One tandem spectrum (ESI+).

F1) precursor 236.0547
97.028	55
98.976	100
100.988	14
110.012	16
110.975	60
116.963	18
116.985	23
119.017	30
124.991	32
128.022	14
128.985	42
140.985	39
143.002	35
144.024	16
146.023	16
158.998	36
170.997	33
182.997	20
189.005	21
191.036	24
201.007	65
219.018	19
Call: By mass alone: 97.028 C5H5O2+. tR 0.3 min.

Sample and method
Source given for the study: food metagenome
Acquired on: maXis
Preparation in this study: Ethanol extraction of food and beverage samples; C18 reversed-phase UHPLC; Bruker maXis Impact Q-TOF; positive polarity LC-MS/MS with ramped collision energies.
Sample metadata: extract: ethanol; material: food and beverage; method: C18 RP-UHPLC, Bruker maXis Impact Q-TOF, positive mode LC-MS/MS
Study: Global Foodomics dataset 3500
Tags: food
Accession: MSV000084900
